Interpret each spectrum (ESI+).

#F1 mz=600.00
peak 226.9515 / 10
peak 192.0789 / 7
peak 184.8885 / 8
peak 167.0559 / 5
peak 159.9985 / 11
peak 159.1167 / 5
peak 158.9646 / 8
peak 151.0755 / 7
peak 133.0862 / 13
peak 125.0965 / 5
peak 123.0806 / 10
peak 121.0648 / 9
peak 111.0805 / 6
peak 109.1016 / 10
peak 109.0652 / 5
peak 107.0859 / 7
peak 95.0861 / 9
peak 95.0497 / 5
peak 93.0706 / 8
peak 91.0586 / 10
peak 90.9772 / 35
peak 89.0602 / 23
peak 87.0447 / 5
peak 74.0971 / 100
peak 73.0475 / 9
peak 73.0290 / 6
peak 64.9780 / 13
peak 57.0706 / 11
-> By mass alone: 133.0862 C6H13O3+, 125.0965 C8H13O+, 123.0806 C8H11O+, 121.0648 C8H9O+, 111.0805 C7H11O+, 109.1016 C8H13+, 109.0652 C7H9O+, 107.0859 C8H11+, 95.0861 C7H11+, 89.0602 C4H9O2+, 87.0447 C4H7O2+, 74.0971 C4H12N+, 73.0290 C3H5O2+. Possible markers: 89.0602 (polyethylene glycol unit). Retention time: 9.6 min.

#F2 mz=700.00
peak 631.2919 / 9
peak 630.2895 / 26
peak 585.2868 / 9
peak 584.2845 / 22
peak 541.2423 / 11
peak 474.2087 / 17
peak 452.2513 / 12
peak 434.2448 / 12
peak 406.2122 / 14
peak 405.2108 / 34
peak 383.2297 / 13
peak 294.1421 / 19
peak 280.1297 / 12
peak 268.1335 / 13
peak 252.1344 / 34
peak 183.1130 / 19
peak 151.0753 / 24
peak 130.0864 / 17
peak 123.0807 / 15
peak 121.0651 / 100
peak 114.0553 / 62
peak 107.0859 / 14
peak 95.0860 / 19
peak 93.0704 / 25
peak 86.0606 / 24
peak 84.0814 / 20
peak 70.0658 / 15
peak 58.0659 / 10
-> By mass alone: 130.0864 C6H12NO2+, 123.0807 C8H11O+, 121.0651 C8H9O+, 114.0553 C5H8NO2+, 107.0859 C8H11+, 95.0860 C7H11+, 93.0704 C7H9+, 86.0606 C4H8NO+, 84.0814 C5H10N+, 70.0658 C4H8N+. Possible markers: 84.0814 (lysine or pipecolate immonium). Retention time: 9.6 min.

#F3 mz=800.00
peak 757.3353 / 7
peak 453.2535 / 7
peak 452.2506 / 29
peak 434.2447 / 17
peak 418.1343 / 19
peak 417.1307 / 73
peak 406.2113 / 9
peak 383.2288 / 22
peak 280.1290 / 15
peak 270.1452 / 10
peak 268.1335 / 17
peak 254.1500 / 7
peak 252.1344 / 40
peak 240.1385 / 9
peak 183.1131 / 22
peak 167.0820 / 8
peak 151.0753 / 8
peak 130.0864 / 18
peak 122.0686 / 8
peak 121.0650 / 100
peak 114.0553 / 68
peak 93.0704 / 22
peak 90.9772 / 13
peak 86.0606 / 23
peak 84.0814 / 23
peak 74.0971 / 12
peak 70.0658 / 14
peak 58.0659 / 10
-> By mass alone: 167.0820 C8H11N2O2+, 130.0864 C6H12NO2+, 121.0650 C8H9O+, 114.0553 C5H8NO2+, 93.0704 C7H9+, 86.0606 C4H8NO+, 84.0814 C5H10N+, 74.0971 C4H12N+. Possible markers: 84.0814 (lysine or pipecolate immonium). Retention time: 9.6 min.

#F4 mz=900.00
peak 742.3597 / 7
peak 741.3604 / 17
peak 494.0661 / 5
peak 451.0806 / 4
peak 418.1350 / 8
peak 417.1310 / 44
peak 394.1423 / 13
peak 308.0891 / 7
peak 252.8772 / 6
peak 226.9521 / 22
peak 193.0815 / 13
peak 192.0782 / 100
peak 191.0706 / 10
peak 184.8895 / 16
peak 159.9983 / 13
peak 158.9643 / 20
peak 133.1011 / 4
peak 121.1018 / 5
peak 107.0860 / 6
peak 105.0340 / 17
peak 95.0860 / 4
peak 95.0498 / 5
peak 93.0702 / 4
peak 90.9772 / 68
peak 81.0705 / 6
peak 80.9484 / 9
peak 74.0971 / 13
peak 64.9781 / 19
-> By mass alone: 121.1018 C9H13+, 107.0860 C8H11+, 95.0498 C6H7O+, 81.0705 C6H9+. Retention time: 9.6 min.

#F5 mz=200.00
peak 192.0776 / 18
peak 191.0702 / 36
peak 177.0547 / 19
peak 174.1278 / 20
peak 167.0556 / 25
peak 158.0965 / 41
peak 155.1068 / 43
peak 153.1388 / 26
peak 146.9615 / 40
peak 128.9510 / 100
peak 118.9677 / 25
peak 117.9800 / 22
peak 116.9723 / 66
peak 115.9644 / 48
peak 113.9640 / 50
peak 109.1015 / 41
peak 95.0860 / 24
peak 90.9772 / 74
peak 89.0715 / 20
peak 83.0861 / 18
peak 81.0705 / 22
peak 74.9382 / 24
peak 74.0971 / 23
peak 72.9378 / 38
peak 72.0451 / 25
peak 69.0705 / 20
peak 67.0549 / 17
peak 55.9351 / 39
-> Likely inorganic or metal-containing ion. This scan alone may not settle the call. Estimated probability 0.78. Retention time: 9.6 min.

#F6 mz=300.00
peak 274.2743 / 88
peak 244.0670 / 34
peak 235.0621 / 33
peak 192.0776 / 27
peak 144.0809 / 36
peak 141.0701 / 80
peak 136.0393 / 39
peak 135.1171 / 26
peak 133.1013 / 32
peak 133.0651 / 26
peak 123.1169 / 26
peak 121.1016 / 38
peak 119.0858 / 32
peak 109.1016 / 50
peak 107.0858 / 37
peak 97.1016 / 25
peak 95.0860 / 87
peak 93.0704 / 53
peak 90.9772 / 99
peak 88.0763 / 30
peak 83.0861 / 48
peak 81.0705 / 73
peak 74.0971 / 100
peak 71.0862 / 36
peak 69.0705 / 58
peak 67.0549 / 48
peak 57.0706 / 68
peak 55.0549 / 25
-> By mass alone: 97.1016 C7H13+, 95.0860 C7H11+, 93.0704 C7H9+, 88.0763 C4H10NO+, 83.0861 C6H11+, 81.0705 C6H9+, 74.0971 C4H12N+, 71.0862 C5H11+, 69.0705 C5H9+. Retention time: 9.6 min.

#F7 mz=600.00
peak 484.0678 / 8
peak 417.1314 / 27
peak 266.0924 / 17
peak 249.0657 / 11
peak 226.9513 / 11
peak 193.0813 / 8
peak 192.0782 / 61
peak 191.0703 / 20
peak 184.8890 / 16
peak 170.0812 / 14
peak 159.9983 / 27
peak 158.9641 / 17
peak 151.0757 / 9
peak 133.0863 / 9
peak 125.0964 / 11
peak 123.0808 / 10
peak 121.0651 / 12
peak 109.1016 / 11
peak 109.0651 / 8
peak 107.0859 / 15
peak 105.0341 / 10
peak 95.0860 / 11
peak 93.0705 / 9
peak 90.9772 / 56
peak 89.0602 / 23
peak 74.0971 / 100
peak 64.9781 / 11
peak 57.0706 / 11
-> By mass alone: 170.0812 C8H12NO3+, 151.0757 C9H11O2+, 133.0863 C6H13O3+, 125.0964 C8H13O+, 123.0808 C8H11O+, 121.0651 C8H9O+, 109.1016 C8H13+, 109.0651 C7H9O+, 107.0859 C8H11+, 95.0860 C7H11+, 93.0705 C7H9+, 89.0602 C4H9O2+, 74.0971 C4H12N+. Possible markers: 89.0602 (polyethylene glycol unit). Retention time: 9.6 min.

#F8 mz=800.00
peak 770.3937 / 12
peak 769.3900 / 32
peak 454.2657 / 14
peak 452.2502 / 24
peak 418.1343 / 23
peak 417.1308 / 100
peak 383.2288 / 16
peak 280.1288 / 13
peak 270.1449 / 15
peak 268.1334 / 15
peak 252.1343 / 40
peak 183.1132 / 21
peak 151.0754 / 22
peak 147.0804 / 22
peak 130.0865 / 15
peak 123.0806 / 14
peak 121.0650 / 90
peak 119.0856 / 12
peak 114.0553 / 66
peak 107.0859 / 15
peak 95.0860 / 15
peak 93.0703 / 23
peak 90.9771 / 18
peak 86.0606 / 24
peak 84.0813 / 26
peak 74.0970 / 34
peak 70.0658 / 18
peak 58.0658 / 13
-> By mass alone: 130.0865 C6H12NO2+, 123.0806 C8H11O+, 121.0650 C8H9O+, 119.0856 C9H11+, 114.0553 C5H8NO2+, 107.0859 C8H11+, 95.0860 C7H11+, 93.0703 C7H9+, 86.0606 C4H8NO+, 84.0813 C5H10N+, 74.0970 C4H12N+, 70.0658 C4H8N+. Possible markers: 84.0813 (lysine or pipecolate immonium), 70.0658 (proline immonium). Retention time: 9.7 min.

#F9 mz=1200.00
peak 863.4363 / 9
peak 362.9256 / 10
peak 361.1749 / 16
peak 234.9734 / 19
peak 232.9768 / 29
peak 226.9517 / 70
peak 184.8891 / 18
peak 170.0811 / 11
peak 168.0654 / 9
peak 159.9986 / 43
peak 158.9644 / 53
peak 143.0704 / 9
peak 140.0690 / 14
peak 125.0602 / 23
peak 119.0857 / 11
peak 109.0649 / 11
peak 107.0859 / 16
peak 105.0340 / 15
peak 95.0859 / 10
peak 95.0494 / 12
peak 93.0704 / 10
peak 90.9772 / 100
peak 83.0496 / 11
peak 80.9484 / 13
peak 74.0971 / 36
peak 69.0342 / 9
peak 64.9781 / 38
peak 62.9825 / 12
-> By mass alone: 170.0811 C8H12NO3+, 168.0654 C8H10NO3+, 143.0704 C7H11O3+, 125.0602 C7H9O2+, 119.0857 C9H11+, 109.0649 C7H9O+, 107.0859 C8H11+, 95.0859 C7H11+, 95.0494 C6H7O+, 93.0704 C7H9+, 83.0496 C5H7O+. Retention time: 9.7 min.

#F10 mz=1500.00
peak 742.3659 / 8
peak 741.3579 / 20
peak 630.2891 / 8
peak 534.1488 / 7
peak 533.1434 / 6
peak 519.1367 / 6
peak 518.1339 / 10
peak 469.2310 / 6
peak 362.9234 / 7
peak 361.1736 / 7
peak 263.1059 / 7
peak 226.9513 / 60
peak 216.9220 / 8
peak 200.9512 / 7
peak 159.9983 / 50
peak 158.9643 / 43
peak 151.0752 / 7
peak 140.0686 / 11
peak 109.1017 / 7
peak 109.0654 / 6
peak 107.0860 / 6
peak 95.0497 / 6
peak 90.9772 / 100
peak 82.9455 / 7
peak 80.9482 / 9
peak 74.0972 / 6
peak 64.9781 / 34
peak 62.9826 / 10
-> By mass alone: 109.1017 C8H13+, 109.0654 C7H9O+, 107.0860 C8H11+, 95.0497 C6H7O+. Retention time: 9.7 min.

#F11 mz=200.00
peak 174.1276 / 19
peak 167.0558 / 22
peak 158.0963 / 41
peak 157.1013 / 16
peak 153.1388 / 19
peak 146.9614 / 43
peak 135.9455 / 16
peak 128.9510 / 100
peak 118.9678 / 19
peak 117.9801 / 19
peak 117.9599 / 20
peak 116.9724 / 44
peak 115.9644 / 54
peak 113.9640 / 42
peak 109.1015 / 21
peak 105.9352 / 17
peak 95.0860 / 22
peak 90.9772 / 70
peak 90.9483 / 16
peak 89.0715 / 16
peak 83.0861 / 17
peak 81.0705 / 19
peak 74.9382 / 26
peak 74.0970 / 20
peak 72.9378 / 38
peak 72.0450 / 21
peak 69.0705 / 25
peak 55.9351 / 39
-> Unknown. Retention time: 9.7 min.

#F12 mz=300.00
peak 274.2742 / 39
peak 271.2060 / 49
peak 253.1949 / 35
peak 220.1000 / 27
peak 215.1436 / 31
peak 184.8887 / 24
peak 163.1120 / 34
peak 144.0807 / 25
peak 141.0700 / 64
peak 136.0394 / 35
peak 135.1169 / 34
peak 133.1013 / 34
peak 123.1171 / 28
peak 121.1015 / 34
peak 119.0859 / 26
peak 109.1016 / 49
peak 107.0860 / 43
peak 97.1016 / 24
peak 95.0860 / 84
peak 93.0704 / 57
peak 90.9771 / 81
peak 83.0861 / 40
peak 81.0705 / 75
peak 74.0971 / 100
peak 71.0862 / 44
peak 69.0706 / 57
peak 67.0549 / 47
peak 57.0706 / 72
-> By mass alone: 97.1016 C7H13+, 95.0860 C7H11+, 93.0704 C7H9+, 83.0861 C6H11+, 81.0705 C6H9+, 74.0971 C4H12N+, 71.0862 C5H11+. Retention time: 9.7 min.

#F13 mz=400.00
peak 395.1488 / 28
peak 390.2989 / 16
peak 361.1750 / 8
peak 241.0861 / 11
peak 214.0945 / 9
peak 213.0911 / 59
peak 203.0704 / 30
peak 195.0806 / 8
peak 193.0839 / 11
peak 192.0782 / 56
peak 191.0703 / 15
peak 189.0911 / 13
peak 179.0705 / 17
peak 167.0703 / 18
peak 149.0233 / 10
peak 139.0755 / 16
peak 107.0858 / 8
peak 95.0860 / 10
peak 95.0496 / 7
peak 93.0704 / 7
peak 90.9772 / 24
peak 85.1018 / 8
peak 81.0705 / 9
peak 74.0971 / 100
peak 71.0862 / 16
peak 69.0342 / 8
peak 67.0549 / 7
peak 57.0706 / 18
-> By mass alone: 107.0858 C8H11+, 95.0860 C7H11+, 95.0496 C6H7O+, 93.0704 C7H9+, 85.1018 C6H13+, 81.0705 C6H9+, 74.0971 C4H12N+. Retention time: 9.7 min.

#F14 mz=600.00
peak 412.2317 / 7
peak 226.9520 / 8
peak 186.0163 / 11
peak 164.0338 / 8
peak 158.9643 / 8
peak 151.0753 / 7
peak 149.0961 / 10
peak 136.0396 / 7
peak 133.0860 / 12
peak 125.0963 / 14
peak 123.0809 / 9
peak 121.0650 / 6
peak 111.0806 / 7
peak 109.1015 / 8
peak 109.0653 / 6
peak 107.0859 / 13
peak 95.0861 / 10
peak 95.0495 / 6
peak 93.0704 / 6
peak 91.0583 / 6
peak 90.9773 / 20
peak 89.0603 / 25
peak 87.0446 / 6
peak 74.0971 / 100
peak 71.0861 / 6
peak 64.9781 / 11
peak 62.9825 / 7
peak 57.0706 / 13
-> By mass alone: 149.0961 C10H13O+, 133.0860 C6H13O3+, 125.0963 C8H13O+, 123.0809 C8H11O+, 121.0650 C8H9O+, 111.0806 C7H11O+, 109.1015 C8H13+, 109.0653 C7H9O+, 107.0859 C8H11+, 95.0861 C7H11+, 95.0495 C6H7O+, 93.0704 C7H9+, 89.0603 C4H9O2+, 87.0446 C4H7O2+, 74.0971 C4H12N+, 71.0861 C5H11+. Possible markers: 89.0603 (polyethylene glycol unit). Retention time: 9.7 min.

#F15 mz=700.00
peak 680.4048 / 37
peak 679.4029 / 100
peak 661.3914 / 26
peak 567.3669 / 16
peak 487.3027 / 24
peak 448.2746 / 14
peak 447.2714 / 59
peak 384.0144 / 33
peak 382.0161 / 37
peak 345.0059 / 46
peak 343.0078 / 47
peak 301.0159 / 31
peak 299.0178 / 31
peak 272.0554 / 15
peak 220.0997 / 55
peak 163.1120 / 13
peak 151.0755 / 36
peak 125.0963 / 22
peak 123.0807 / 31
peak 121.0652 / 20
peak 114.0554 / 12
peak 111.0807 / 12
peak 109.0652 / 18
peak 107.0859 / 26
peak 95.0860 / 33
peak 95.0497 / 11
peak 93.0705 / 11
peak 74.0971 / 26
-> By mass alone: 163.1120 C11H15O+, 125.0963 C8H13O+, 123.0807 C8H11O+, 121.0652 C8H9O+, 114.0554 C5H8NO2+, 111.0807 C7H11O+, 109.0652 C7H9O+, 107.0859 C8H11+, 95.0860 C7H11+, 95.0497 C6H7O+, 93.0705 C7H9+, 74.0971 C4H12N+. Retention time: 9.7 min.

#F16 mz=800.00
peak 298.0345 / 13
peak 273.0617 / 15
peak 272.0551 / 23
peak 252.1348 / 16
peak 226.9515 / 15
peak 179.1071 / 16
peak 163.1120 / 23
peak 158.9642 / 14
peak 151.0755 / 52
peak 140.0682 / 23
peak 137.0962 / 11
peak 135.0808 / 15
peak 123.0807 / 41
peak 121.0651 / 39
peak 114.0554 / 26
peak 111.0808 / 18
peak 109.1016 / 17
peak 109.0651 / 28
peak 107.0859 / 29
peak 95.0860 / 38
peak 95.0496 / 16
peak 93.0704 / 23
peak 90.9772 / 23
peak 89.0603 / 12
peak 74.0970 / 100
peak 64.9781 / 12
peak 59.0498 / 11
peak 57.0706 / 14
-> By mass alone: 163.1120 C11H15O+, 137.0962 C9H13O+, 135.0808 C9H11O+, 123.0807 C8H11O+, 121.0651 C8H9O+, 114.0554 C5H8NO2+, 111.0808 C7H11O+, 109.1016 C8H13+, 109.0651 C7H9O+, 107.0859 C8H11+, 95.0860 C7H11+, 95.0496 C6H7O+, 93.0704 C7H9+, 89.0603 C4H9O2+, 74.0970 C4H12N+, 59.0498 C3H7O+. Retention time: 9.7 min.

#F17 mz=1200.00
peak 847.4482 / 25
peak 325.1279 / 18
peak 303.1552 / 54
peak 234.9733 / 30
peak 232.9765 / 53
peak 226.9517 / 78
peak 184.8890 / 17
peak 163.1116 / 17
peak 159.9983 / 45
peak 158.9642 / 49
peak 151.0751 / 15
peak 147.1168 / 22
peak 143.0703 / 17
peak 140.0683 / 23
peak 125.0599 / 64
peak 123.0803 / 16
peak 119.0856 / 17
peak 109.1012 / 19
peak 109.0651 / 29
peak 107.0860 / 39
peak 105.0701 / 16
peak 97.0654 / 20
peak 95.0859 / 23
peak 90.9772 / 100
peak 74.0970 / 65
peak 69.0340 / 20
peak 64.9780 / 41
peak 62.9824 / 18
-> By mass alone: 163.1116 C11H15O+, 147.1168 C11H15+, 143.0703 C7H11O3+, 125.0599 C7H9O2+, 123.0803 C8H11O+, 119.0856 C9H11+, 109.1012 C8H13+, 109.0651 C7H9O+, 107.0860 C8H11+, 105.0701 C8H9+, 97.0654 C6H9O+, 95.0859 C7H11+, 74.0970 C4H12N+, 69.0340 C4H5O+. Retention time: 9.7 min.

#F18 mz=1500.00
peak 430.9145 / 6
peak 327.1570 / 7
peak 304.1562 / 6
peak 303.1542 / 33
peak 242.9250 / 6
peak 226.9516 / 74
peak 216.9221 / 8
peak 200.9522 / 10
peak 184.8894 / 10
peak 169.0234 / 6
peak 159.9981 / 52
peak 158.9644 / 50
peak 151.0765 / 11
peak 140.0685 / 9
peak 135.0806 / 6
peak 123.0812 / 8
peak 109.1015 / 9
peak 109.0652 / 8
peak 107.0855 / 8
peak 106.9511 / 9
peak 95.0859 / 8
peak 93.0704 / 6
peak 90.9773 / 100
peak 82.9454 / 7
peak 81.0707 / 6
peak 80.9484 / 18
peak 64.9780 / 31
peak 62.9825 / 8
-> By mass alone: 135.0806 C9H11O+, 123.0812 C8H11O+, 109.1015 C8H13+, 109.0652 C7H9O+, 107.0855 C8H11+, 95.0859 C7H11+, 93.0704 C7H9+. Retention time: 9.7 min.

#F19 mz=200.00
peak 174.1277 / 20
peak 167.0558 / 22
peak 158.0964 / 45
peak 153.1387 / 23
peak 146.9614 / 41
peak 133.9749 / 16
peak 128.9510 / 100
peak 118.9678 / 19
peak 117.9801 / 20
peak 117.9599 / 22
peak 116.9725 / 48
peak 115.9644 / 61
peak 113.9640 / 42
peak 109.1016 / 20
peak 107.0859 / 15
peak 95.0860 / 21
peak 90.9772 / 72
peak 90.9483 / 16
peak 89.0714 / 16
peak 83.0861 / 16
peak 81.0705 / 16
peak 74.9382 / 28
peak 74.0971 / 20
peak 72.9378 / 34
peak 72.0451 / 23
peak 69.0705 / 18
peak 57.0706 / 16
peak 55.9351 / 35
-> No annotation. Retention time: 9.7 min.

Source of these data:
MS platform: Q Exactive HF
Study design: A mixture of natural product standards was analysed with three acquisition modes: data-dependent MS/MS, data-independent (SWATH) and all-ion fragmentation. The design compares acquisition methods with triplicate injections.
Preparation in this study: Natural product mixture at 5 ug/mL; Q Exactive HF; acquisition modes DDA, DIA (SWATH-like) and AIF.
Run type: standard
Dose: 5 ug/mL
Method: data-independent acquisition (DIA/SWATH), Q Exactive HF
Material: mixture of natural product standards
Dataset: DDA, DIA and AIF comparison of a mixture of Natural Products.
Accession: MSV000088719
